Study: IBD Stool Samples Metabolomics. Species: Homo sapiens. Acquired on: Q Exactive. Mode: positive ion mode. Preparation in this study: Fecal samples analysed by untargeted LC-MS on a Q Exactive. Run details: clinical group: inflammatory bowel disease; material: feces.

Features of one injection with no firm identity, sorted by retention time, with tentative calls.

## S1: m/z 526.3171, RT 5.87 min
104.1071[1000] "C5H14NO+"
184.0739[922] "C5H15NO4P+"
341.3050[877] "C21H41O3+"
88.0394[589] "C3H6NO2+"
155.0106[409] "C3H8O5P+"
106.0500[384] "C3H8NO3+"
185.0773[277]
142.9388[236]
105.1106[226]
342.3085[225]
86.0965[166] "C5H12N+"
57.0704[137] "C4H9+"
421.2719[134] "C21H42O6P+"
60.0449[113] "C2H6NO+"
95.0855[111] "C7H11+"
81.0701[104] "C6H9+"
109.1015[91] "C8H13+"
60.0813[88] "C3H10N+"
A weak lead: LPS 18:0, C24H48NO9P, [M+H]+. Estimated probability 0.64.

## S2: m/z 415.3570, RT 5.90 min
151.0757[1000] "C9H11O2+"
137.0602[427] "C8H9O2+"
191.1073[190] "C12H15O2+"
152.0792[131]
119.0859[122] "C9H11+"
177.0916[118] "C11H13O2+"
271.1541[115]
95.0856[101] "C7H11+"
71.0859[99] "C5H11+"
57.0704[97] "C4H9+"
89.0599[89]
165.0915[76] "C10H13O2+"
81.0702[73] "C6H9+"
85.1014[71] "C6H13+"
83.0858[62] "C6H11+"
129.0550[61]
111.0441[50] "C6H7O2+"
133.0864[46]
Ion formula probably C28H47O2+. Estimated probability 0.74.
Chance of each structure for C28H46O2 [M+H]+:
- CC(C)=CCCC(C)CCCC(C)CCCC1(C)CCc2cc(O)c(C)c(C)c2O1, p=0.18
- CC(C)=CCCC(C)CCCC(C)CCCC1(C)CCc2c(C)c(O)cc(C)c2O1, p=0.16
- something else, p=0.66

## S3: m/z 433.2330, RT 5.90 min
433.2330[1000] "C19H39NaO7P+ precursor"
134.9822[460] "CH5NaO4P+"
299.2583[307] "C18H35O3+"
90.9767[112]
119.0857[89] "C9H11+"
57.0704[86] "C4H9+"
209.0191[75] "C4H11NaO6P+"
95.0856[72] "C7H11+"
89.0598[70] "C4H9O2+"
177.0915[65] "C11H13O2+"
81.0699[56] "C6H9+"
71.0857[56] "C5H11+"
85.1013[51] "C6H13+"
300.2614[42]
415.2208[42]
120.0889[33]
339.2513[32] "C18H36NaO4+ (loss of CH3O3P)"
151.9785[30]
Likely formula C19H39O7P ([M+Na]+, ion C19H39NaO7P+). Class: Glycerophospholipids. This ion alone may not settle the call. Estimated probability 0.86.

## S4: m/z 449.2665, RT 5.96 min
169.0263[1000] "C4H10O5P+"
113.0000[466] "CH6O4P+"
337.2737[261] "C21H37O3+"
81.0701[148] "C6H9+"
95.0856[133] "C7H11+"
107.0857[101] "C8H11+"
151.0758[94] "C9H11O2+"
67.0547[89] "C5H7+"
83.0856[83] "C6H11+"
109.1012[73] "C8H13+"
69.0703[69] "C5H9+"
123.1171[59] "C9H15+"
90.9768[58]
425.8860[56]
338.2780[51]
187.0371[49] "C4H12O6P+"
276.3251[48]
80.0310[46]
Tentatively CCCCCC=CCC=CCCCCCCCC(=O)OCC(O)COP(=O)(O)OC or a related isomer (C22H41O7P, [M+H]+). Estimated probability 0.51.
Chance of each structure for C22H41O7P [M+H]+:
- CCCCCC=CCC=CCCCCCCCC(=O)OCC(O)COP(=O)(O)OC, p=0.51
- CCCCCC=CCC=CCCCCCCCC(=O)OC(CO)COP(=O)(O)OC (in silico), p=0.04
- something else, p=0.45

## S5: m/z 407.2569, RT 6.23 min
169.0264[1000] "C4H10O5P+"
113.0002[404] "CH6O4P+"
90.9768[115]
170.0298[100]
95.0856[84] "C7H11+"
135.0033[77]
71.0859[60] "C5H11+"
149.0965[55] "C10H13O+"
81.0187[54]
206.0458[52]
91.8890[51]
197.0911[49]
76.0529[48]
205.8274[45]
105.0704[45] "C8H9+"
59.0343[42]
57.0705[42] "C4H9+"
92.8669[42]
Likely formula C20H39O6P ([M+H]+, ion C20H40O6P+). Estimated probability 0.77.
Chance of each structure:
- CCCCCCCCCCCCCCCC(=O)OCC1COP(=O)(OC)O1 as [M+H]+ (in silico), p=0.16
- CCCCCCCCCCCCCCCC(=O)OCC(O)COP(=O)(O)OC as [M+H-H2O]+, p=0.09
- something else, p=0.75

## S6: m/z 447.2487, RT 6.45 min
447.2487[1000] "C20H41NaO7P+ precursor"
134.9822[487] "CH5NaO4P+"
313.2740[329] "C19H37O3+"
209.0190[99] "C4H11NaO6P+"
314.2775[96]
57.0704[73] "C4H9+"
71.0859[66] "C5H11+"
85.1013[61] "C6H13+"
353.2663[50] "C19H38NaO4+ (loss of CH3O3P)"
95.0856[39] "C7H11+"
83.0857[33] "C6H11+"
429.2373[32] "C20H39NaO6P+ (loss of H2O)"
90.9767[28]
415.2230[28] "C19H37NaO6P+ (loss of CH4O)"
81.0701[26] "C6H9+"
176.9929[25] "C3H7NaO5P+"
109.1015[24] "C8H13+"
57.0340[18]
Tentatively CCCCCCCCCCCCCCCC(=O)OCC(O)COP(=O)(O)OC or a related isomer (C20H41O7P, [M+Na]+). Class: Glycerophospholipids. Estimated probability 0.60.
Chance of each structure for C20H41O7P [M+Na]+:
- CCCCCCCCCCCCCCCC(=O)OCC(O)COP(=O)(O)OC, p=0.60
- CCCCCCCCCCCCCCCC(=O)OC(CO)COP(=O)(O)OC (in silico), p=0.04
- something else, p=0.36

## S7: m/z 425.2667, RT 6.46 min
169.0263[1000] "C4H10O5P+"
113.0000[362] "CH6O4P+"
313.2740[311] "C19H37O3+"
57.0704[104] "C4H9+"
71.0859[92] "C5H11+"
95.0857[70] "C7H11+"
314.2773[63]
85.1013[56] "C6H13+"
81.0701[41] "C6H9+"
83.0858[40] "C6H11+"
170.0297[39]
109.1014[34]
69.0703[27]
57.0340[23]
187.0372[21]
67.0547[17]
97.1013[15]
123.1171[15]
Tentatively CCCCCCCCCCCCCCCC(=O)OCC(O)COP(=O)(O)OC or a related isomer (C20H41O7P, [M+H]+). Class: Glycerophospholipids. Estimated probability 0.68.
Chance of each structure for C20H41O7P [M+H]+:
- CCCCCCCCCCCCCCCC(=O)OCC(O)COP(=O)(O)OC, p=0.68
- CCCCCCCCCCCCCCCC(=O)OC(CO)COP(=O)(O)OC (in silico), p=0.03
- something else, p=0.29

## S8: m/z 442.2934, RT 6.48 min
169.0263[1000] "C4H10O5P+"
313.2740[344] "C19H37O3+"
113.0000[246] "CH6O4P+"
57.0704[71] "C4H9+"
314.2775[71]
71.0859[66] "C5H11+"
407.2558[65] "C20H40O6P+ (loss of H2O + NH3)"
95.0856[47] "C7H11+"
85.1013[42] "C6H13+"
170.0298[41]
83.0857[36]
90.9767[35]
81.0701[30]
109.1014[30]
187.0371[27]
123.1171[18]
97.1013[18]
69.0703[17]
Tentatively CCCCCCCCCCCCCCCC(=O)OCC(O)COP(=O)(O)OC or a related isomer (C20H41O7P, [M+NH4]+). Class: Glycerophospholipids. Estimated probability 0.54.
Chance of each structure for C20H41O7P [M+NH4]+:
- CCCCCCCCCCCCCCCC(=O)OCC(O)COP(=O)(O)OC, p=0.54
- CCCCCCCCCCCCCCCC(=O)OC(CO)COP(=O)(O)OC (in silico), p=0.03
- something else, p=0.43

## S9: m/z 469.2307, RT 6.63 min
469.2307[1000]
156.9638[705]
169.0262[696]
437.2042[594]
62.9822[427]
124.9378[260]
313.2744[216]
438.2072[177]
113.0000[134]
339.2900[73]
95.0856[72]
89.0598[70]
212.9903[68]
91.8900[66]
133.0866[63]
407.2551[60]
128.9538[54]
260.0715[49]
Neutral losses: CH4O to 437.2042. Fragments with one fitting formula: 133.0866 C6H13O3+, 95.0856 C7H11+, 89.0598 C4H9O2+. No formula scored well. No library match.

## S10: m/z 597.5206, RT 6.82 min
115.0868[1000] "C5H11N2O+"
70.0655[399] "C4H8N+"
337.2852[169] "C20H37N2O2+"
116.0710[69] "C5H10NO2+"
355.2957[68] "C20H39N2O3+"
223.2058[50] "C15H27O+"
90.9767[42]
116.0905[37]
83.0857[36]
141.0661[35]
314.0452[31]
381.9691[30]
298.2000[29]
503.0312[29]
319.2731[27]
57.0704[27]
217.0109[26]
121.1017[26]
Likely formula C35H68N2O5 ([M+H]+, ion C35H69N2O5+). Class: Carboxylic acids and derivatives. Estimated probability 0.96.
Chance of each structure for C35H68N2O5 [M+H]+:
- CCCCCCCCCCCCC(CC(=O)NC(CCCN)C(=O)O)OC(=O)CCCCCCCCCCCC(C)C (in silico), p=0.10
- CC(C)CCCCCCCCCCCC(=O)OC(CCCCCCCCCC(C)C)CC(=O)NC(CCCN)C(=O)O (in silico), p=0.05
- CCCCCCCCCCCCCCC(=O)OC(CCCCCCC)CCCCCCC(=O)NC(CCCN)C(=O)O, p=0.03
- 5-amino-2-(9-undecanoyloxynonadecanoylamino)pentanoic acid, CCCCCCCCCCC(=O)OC(CCCCCCCCCC)CCCCCCCC(=O)NC(CCCN)C(=O)O, p=0.03
- something else, p=0.79

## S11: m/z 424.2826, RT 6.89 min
169.0264[1000] "C4H10O5P+"
313.2743[411] "C19H37O3+"
113.0000[377] "CH6O4P+"
89.0598[142] "C4H9O2+"
57.0704[109] "C4H9+"
81.0701[106] "C6H9+"
133.0863[83] "C6H13O3+"
95.0856[82] "C7H11+"
71.0859[79] "C5H11+"
96.9926[79] "C4HO3+"
239.1488[76]
288.1552[73]
87.0731[60]
237.1494[60]
361.3963[59]
229.7380[54]
184.1561[54]
180.9865[53]
Ion formula probably C20H43NO6P+. Estimated probability 0.65.

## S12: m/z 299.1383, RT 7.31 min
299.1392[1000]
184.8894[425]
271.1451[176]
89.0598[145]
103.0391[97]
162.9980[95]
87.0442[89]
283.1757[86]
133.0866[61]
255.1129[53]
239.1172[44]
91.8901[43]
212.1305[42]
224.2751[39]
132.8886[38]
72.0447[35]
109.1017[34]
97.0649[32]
Ion formula probably C17H19N2O3+. This scan alone may not settle the call.

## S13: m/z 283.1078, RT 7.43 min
241.0974[1000] "C14H13N2O2+ (loss of C2H2O)"
242.1052[764] "C14H14N2O2+•"
283.1073[554] "C16H15N2O3+ precursor"
225.0788[407] "C14H11NO2+•"
256.1205[235]
255.1134[198] "C15H15N2O2+ (loss of CO)"
227.0815[179] "C13H11N2O2+ (loss of C3H4O)"
213.1029[152] "C13H13N2O+ (loss of C3H2O2)"
227.1182[123] "C14H15N2O+ (loss of C2O2)"
89.0600[112]
226.0736[107] "C13H10N2O2+•"
229.0972[93] "C13H13N2O2+ (loss of C3H2O)"
199.0871[77] "C12H11N2O+ (loss of C4H4O2)"
133.0863[76]
197.0838[71]
57.0704[66] "C4H9+"
239.1498[61]
225.1022[59] "C14H13N2O+ (loss of C2H2O2)"
Ion formula probably C16H15N2O3+. The call may need more than this one scan. Estimated probability 0.78.

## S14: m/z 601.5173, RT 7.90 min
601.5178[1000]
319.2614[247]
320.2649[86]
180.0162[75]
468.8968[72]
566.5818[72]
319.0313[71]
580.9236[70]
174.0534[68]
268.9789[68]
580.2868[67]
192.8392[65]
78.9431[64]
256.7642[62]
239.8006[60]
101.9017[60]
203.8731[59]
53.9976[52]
The ion is C37H70NaO4+. This ion alone may not settle the call.
